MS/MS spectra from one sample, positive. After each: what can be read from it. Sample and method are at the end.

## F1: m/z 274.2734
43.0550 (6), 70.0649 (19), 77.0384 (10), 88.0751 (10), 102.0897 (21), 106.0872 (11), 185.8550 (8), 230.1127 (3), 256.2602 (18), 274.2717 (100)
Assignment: The ion is C16H36NO2+. Retention 5185 s.

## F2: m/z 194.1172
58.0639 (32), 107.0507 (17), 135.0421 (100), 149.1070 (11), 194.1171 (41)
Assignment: The ion is C11H16NO2+. This scan alone may not settle the call. Much of the strong signal is not assigned to this ion. Retention 5198 s.

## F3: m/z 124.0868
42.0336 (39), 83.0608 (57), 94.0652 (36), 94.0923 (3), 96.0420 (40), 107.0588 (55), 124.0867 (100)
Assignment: The ion is C6H10N3+. Retention 5137 s.

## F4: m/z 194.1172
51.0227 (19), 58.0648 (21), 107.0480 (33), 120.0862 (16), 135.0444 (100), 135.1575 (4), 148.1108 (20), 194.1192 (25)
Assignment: Tentatively (4-carboxyphenyl)methyl-trimethylazanium, C[N+](C)(C)Cc1ccc(C(=O)O)cc1 (C11H16NO2, [M]+). (p = 0.54). Retention 5257 s.
Ranked candidates for C11H16NO2 [M]+: 54% (4-carboxyphenyl)methyl-trimethylazanium, C[N+](C)(C)Cc1ccc(C(=O)O)cc1 | 6% (3-carboxyphenyl)methyl-trimethylazanium, C[N+](C)(C)Cc1cccc(C(=O)O)c1 | 40% none of these
Peak assignments: m/z 51.0227 C4H3+ loss of C7H13NO2 | m/z 58.0648 C3H8N+ loss of C8H8O2 | m/z 107.0480 C7H7O+ loss of C4H9NO | m/z 135.0444 C8H7O2+ loss of C3H9N | m/z 194.1192 C11H16NO2+ (precursor)

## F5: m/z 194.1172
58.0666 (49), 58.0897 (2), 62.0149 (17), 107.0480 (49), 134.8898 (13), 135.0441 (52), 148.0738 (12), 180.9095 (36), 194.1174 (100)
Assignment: Tentatively (4-carboxyphenyl)methyl-trimethylazanium, C[N+](C)(C)Cc1ccc(C(=O)O)cc1 (C11H16NO2, [M]+). This scan alone may not settle the call. (p = 0.53). Retention 5318 s.
Ranked candidates for C11H16NO2 [M]+: 53% (4-carboxyphenyl)methyl-trimethylazanium, C[N+](C)(C)Cc1ccc(C(=O)O)cc1 | 6% (3-carboxyphenyl)methyl-trimethylazanium, C[N+](C)(C)Cc1cccc(C(=O)O)c1 | 41% none of these
Peak assignments: m/z 107.0480 C7H7O+ loss of C4H9NO | m/z 135.0441 C8H7O2+ loss of C3H9N | m/z 194.1174 C11H16NO2+ (precursor)

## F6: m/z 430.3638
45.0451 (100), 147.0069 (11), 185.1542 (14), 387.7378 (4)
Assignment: Candidate ion formulas, none certain: C23H48N3O4+, score 0.55. The first would be C23H47N3O4 as [M+H]+. Retention 5222 s.

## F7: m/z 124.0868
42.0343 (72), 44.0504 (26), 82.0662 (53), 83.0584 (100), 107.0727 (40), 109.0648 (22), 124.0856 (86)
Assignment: The ion is C6H10N3+. This scan alone may not settle the call. Retention 5243 s.

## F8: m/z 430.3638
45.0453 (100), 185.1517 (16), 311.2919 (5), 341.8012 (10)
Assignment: Candidate ion formulas, none certain: C23H48N3O4+, score 0.51. The first would be C23H47N3O4 as [M+H]+. Retention 5159 s.

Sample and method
Source: Homo sapiens
MS platform: 6545 Q-TOF LC/MS
Dose: 8 uL injection
Data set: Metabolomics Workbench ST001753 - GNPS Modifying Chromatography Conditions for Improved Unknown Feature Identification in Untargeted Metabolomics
